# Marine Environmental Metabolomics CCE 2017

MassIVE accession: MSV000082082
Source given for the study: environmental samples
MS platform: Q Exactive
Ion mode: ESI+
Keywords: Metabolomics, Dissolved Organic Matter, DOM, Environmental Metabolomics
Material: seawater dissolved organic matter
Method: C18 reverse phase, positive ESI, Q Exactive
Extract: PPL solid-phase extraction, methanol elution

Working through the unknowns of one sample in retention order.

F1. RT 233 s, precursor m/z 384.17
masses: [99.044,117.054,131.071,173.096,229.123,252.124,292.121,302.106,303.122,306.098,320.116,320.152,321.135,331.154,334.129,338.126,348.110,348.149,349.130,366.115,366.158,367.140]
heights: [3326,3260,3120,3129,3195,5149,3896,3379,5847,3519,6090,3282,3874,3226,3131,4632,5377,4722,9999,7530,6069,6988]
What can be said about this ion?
Small ions: 131.071 C6H11O3+, 117.054 C5H9O3+, 99.044 C5H7O2+.

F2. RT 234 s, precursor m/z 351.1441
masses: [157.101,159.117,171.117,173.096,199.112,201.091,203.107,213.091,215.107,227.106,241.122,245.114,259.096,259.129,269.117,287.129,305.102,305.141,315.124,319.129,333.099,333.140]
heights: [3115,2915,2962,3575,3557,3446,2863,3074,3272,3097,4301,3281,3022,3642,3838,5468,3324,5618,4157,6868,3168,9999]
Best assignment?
Small ions: 159.117 C12H15+.

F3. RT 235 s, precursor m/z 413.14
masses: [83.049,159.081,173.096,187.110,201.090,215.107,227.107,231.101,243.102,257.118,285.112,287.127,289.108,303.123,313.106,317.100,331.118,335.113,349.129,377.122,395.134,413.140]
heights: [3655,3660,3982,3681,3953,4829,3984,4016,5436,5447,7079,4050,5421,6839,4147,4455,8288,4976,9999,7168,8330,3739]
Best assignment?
Reads as calcium adduct ion (CaC14H31NO8S+). This scan alone may not settle the call.

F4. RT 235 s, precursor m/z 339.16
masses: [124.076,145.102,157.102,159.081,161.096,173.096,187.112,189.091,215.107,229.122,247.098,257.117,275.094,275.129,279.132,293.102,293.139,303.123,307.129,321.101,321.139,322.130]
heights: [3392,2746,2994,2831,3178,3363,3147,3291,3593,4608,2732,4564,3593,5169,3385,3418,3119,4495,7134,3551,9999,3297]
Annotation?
Reads as calcium adduct ion (CaC15H27N2O4+).

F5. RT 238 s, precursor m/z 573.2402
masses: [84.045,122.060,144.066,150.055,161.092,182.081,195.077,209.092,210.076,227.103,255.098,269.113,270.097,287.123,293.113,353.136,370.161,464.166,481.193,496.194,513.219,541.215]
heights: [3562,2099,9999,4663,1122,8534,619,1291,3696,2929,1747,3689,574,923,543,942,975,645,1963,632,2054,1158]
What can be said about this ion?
Small ions: 161.092 C6H13N2O3+, 144.066 C6H10NO3+, 122.060 C7H8NO+, 84.045 C4H6NO+. Often a marker: 84.045 (glutamate or glutamine fragment); isomers are possible.

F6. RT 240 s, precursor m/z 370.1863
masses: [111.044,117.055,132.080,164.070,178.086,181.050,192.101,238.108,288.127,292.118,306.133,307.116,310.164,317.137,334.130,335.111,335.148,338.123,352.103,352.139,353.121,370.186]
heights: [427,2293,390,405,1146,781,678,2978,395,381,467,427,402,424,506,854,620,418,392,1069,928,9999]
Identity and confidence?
Small ions: 132.080 C9H10N+, 117.055 C5H9O3+, 111.044 C6H7O2+.

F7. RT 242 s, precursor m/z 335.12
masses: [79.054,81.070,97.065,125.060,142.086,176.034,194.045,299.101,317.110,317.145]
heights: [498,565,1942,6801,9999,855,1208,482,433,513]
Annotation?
Small ions: 142.086 C7H12NO2+, 125.060 C7H9O2+, 97.065 C6H9O+, 81.070 C6H9+.

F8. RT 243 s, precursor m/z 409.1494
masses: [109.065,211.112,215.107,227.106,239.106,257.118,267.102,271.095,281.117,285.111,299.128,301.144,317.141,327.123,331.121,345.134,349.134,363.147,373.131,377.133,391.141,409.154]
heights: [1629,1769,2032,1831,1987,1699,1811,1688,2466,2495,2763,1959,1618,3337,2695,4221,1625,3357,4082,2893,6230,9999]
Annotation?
Small ions: 109.065 C7H9O+.

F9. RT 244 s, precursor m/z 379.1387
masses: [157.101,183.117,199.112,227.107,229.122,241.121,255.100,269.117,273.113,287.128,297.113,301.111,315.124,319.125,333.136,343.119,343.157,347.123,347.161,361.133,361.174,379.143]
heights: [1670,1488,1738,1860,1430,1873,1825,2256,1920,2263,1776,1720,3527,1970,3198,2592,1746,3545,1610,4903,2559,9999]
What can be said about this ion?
Unassigned.

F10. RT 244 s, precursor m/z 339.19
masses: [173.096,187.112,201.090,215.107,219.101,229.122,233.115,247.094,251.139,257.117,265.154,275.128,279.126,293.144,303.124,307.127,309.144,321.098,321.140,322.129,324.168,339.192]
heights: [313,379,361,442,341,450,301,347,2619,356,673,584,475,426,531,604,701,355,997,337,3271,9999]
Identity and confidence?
Unassigned.

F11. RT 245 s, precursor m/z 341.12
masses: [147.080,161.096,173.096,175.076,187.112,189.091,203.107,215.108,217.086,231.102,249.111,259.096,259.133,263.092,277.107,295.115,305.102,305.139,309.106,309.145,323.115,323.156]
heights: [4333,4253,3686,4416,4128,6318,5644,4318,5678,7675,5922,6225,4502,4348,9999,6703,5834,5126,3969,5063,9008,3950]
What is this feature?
Reads as calcium adduct ion (CaC14H25N2O3S+).

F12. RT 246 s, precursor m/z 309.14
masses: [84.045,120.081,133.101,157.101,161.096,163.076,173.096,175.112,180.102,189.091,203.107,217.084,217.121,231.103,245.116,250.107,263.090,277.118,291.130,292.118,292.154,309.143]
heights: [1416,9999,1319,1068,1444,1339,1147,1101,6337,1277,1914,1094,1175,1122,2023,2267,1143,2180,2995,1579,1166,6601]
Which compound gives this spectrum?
Small ions: 120.081 C8H10N+, 84.045 C4H6NO+. Often a marker: 120.081 (phenylalanine immonium); isomers are possible.

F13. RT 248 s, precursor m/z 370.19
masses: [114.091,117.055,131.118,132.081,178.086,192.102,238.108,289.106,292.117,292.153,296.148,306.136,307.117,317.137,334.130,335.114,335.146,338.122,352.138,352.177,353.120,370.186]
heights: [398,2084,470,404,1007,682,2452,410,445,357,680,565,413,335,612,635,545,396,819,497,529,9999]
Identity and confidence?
Small ions: 132.081 C9H10N+, 131.118 C6H15N2O+, 117.055 C5H9O3+.

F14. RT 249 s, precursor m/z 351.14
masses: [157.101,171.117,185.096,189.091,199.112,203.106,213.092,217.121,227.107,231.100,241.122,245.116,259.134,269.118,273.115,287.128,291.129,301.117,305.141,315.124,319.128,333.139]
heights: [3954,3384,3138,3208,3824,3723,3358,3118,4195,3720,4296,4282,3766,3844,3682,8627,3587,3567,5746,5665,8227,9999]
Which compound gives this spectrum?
Not annotated.

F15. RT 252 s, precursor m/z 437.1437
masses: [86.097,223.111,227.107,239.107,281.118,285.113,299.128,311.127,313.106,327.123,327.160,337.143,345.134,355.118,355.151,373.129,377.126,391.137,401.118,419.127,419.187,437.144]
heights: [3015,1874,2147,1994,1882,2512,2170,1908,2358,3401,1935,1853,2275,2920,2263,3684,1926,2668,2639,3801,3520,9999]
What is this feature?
Reads as metal adduct ion.
